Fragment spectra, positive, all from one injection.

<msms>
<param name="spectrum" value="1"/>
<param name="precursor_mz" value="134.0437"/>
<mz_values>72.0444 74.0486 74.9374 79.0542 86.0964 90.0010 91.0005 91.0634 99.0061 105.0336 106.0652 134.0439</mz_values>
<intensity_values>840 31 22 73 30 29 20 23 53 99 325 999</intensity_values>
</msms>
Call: Low-mass fragments fit 72.0444 C3H6NO+. No formula scored well. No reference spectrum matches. RT = 4.1 min

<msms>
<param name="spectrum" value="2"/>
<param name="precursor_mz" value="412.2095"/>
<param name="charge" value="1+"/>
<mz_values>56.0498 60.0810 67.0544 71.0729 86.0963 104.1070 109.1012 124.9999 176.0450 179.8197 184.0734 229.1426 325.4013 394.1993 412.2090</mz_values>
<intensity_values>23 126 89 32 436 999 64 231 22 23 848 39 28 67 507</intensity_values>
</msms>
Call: A weak lead: LPC 9:1;O, C17H34NO8P, [M+H]+. RT = 4.1 min.
Peaks: 60.0810 C3H10N+; 67.0544 C5H7+; 86.0963 C5H12N+; 104.1070 C5H14NO+; 109.1012 C8H13+; 124.9999 C2H6O4P+; 184.0734 C5H15NO4P+; 394.1993 C17H33NO7P+; 412.2090 C17H35NO8P+ (precursor)

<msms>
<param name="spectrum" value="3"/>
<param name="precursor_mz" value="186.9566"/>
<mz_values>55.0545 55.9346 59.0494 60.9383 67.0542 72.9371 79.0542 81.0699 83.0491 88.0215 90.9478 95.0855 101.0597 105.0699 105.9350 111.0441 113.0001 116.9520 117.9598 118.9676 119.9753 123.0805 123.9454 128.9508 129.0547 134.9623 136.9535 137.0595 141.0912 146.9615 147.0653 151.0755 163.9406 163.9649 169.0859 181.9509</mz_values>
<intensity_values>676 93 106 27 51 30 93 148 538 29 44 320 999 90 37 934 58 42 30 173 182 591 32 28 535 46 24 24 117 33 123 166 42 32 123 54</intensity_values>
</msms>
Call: Reads as inorganic or metal-containing ion. A better scan would help confirm this. RT = 3.8 min

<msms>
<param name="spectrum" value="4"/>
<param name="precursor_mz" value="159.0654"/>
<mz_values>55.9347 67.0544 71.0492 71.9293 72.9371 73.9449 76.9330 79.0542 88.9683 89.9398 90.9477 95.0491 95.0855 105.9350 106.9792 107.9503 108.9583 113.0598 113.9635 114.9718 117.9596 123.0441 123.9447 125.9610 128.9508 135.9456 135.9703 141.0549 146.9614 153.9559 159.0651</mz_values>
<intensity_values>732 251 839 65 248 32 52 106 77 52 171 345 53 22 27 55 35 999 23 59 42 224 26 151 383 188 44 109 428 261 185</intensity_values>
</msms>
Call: Ion C7H11O4+, likely [M+H]+ of C7H10O4; structure open. RT = 4.2 min.
Peaks: 67.0544 C5H7+; 71.0492 C4H7O+; 79.0542 C6H7+; 95.0491 C6H7O+; 113.0598 C6H9O2+; 123.0441 C7H7O2+; 141.0549 C7H9O3+; 159.0651 C7H11O4+ (precursor)

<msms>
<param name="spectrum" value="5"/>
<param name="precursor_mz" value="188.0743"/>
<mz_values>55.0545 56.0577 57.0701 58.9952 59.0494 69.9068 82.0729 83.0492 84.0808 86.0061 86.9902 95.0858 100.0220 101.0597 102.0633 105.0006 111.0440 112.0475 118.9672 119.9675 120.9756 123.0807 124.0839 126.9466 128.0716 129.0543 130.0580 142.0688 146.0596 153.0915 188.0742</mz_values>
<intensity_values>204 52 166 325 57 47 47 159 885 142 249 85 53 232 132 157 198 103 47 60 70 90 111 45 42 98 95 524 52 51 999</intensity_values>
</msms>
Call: Ion C8H14NO2S+, likely [M+H]+ of C8H13NO2S; structure open. Likely class: Carboxylic acids and derivatives. RT = 3.9 min.
Peaks: 55.0545 C4H7+; 57.0701 C4H9+; 58.9952 C2H3S+; 59.0494 C3H7O+; 83.0492 C5H7O+; 84.0808 C5H10N+; 86.0061 C3H4NS+; 86.9902 C3H3OS+; 95.0858 C7H11+; 100.0220 C4H6NS+; 101.0597 C5H9O2+; 105.0006 C3H5O2S+; 111.0440 C6H7O2+; 123.0807 C8H11O+; 128.0716 C6H10NO2+; 142.0688 C7H12NS+; 188.0742 C8H14NO2S+ (precursor)
Possible structures for C8H13NO2S [M+H]+ (probability): 2-butan-2-yl-4,5-dihydro-1,3-thiazole-4-carboxylic acid, CCC(C)C1=NC(C(=O)O)CS1 (34%); CCCCC1=NC(C(=O)O)CS1 (in silico) (11%); not listed (55%)

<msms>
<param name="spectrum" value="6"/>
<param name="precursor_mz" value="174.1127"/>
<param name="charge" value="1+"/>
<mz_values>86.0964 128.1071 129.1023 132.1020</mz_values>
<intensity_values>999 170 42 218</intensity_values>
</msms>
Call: Tentatively N-acetyl-l-leucine, CC(=O)NC(CC(C)C)C(=O)O or a related isomer (C8H15NO3, [M+H]+). Likely class: Carboxylic acids and derivatives. RT = 4.1 min.
Peaks: 86.0964 C5H12N+; 128.1071 C7H14NO+; 132.1020 C6H14NO2+
Possible structures for C8H15NO3 [M+H]+ (probability): N-acetyl-l-leucine, CC(=O)NC(CC(C)C)C(=O)O (56%); N-Acetyl-allo-isoleucine, CCC(C)C(NC(C)=O)C(=O)O (6%); not listed (38%)

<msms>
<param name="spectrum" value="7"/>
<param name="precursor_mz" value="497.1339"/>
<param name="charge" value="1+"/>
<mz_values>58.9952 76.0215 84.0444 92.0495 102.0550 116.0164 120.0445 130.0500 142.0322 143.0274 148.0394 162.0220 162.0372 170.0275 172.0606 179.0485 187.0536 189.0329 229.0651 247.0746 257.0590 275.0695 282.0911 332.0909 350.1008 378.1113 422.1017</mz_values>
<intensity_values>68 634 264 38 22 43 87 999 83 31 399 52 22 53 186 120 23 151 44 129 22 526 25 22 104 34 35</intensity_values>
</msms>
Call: Ion C20H25N4O9S+, likely [M+H]+ of C20H24N4O9S; structure open. Likely class: Carboxylic acids and derivatives. RT = 3.9 min.
Peaks: 58.9952 C2H3S+; 76.0215 C2H6NS+; 84.0444 C4H6NO+; 116.0164 C4H6NOS+; 120.0445 C7H6NO+; 130.0500 C5H8NO3+; 142.0322 C6H8NOS+; 148.0394 C8H6NO2+; 162.0220 C5H8NO3S+; 170.0275 C7H8NO2S+; 172.0606 C7H10NO4+

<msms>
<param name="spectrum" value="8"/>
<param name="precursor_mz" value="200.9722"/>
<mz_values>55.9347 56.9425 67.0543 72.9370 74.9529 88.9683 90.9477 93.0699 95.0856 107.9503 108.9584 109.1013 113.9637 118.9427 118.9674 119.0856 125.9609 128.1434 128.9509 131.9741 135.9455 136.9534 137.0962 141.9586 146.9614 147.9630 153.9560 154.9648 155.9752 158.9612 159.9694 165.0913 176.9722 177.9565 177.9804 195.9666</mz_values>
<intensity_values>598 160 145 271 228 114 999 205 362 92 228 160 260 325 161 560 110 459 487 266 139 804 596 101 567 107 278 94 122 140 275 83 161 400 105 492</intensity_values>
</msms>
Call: Reads as inorganic or metal-containing ion. RT = 3.8 min

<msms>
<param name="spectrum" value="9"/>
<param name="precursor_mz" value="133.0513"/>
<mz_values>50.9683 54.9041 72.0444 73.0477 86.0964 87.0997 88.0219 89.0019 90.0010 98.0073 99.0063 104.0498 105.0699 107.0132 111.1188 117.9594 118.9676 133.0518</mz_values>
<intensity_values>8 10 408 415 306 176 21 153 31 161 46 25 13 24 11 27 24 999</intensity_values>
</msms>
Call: Low-mass fragments fit 104.0498 C7H6N+, 72.0444 C3H6NO+. No formula scored well. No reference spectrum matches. RT = 4.1 min

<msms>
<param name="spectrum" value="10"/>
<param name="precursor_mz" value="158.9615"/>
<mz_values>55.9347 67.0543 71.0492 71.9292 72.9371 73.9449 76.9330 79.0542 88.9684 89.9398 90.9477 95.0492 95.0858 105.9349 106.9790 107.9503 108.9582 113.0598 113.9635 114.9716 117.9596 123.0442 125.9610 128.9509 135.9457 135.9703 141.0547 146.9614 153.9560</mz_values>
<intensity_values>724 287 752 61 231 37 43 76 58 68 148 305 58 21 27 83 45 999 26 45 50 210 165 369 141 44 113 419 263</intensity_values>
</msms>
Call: Reads as inorganic or metal-containing ion. RT = 4.2 min

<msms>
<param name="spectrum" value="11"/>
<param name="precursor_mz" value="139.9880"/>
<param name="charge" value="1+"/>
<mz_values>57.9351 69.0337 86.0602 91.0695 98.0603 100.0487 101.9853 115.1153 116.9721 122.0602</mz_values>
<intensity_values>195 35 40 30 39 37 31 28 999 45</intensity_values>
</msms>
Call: Reads as inorganic or metal-containing ion. A better scan would help confirm this. RT = 3.9 min

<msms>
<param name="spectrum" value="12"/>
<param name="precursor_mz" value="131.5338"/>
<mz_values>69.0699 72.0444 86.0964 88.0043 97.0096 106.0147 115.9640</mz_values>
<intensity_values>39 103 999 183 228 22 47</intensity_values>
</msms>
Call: No formula scored well. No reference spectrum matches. RT = 4.2 min

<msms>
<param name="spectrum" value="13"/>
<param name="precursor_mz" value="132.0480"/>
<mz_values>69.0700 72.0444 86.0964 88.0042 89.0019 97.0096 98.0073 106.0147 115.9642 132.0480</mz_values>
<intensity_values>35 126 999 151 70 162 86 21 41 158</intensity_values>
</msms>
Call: The ion is C5H10NOS+. May be an in-source fragment. Some main peaks are unassigned, so the spectrum may be mixed. RT = 4.2 min

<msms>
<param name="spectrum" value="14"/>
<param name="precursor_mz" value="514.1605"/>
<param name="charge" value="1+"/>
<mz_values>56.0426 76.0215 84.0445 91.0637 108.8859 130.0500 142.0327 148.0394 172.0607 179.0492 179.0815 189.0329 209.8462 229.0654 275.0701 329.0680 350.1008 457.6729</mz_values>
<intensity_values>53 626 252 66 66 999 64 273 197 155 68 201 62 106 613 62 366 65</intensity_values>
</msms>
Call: Best ion formula, uncertain: C20H28N5O9S+. This ion alone may not settle the call. RT = 3.9 min.
Peaks: 76.0215 C2H6NS+; 84.0445 C4H6NO+; 130.0500 C5H8NO3+; 142.0327 C6H8NOS+; 148.0394 C8H6NO2+; 172.0607 C7H10NO4+; 179.0815 C9H11N2O2+

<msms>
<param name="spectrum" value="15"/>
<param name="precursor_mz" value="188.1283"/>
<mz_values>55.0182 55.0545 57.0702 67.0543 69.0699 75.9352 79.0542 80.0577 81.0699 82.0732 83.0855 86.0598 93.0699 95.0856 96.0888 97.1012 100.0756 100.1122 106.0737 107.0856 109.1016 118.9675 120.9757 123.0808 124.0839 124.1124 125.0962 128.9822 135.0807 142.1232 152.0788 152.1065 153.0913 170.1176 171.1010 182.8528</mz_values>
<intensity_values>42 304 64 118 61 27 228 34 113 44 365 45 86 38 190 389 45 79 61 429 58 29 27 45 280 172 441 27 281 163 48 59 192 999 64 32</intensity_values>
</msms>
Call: [M+H]+ of C9H17NO3; best candidate, uncertain: 9-amino-9-oxononanoic acid, NC(=O)CCCCCCCC(=O)O. Likely class: Fatty Acyls. RT = 4.0 min.
Peaks: 55.0182 C3H3O+; 55.0545 C4H7+; 57.0702 C4H9+; 67.0543 C5H7+; 69.0699 C5H9+; 79.0542 C6H7+; 81.0699 C6H9+; 83.0855 C6H11+; 86.0598 C4H8NO+; 93.0699 C7H9+; 97.1012 C7H13+; 100.0756 C5H10NO+; 100.1122 C6H14N+; 107.0856 C8H11+; 109.1016 C8H13+; 123.0808 C8H11O+; 124.1124 C8H14N+; 125.0962 C8H13O+; 135.0807 C9H11O+; 142.1232 C8H16NO+; 152.1065 C9H14NO+; 153.0913 C9H13O2+; 170.1176 C9H16NO2+; 171.1010 C9H15O3+
Possible structures for C9H17NO3 [M+H]+ (probability): 9-amino-9-oxononanoic acid, NC(=O)CCCCCCCC(=O)O (63%); not listed (37%)

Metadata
Sample origin: Mus musculus
MS platform: Q Exactive
Extract: 70% methanol
Material: blood serum
Data set: BAAT knockout mouse metabolome
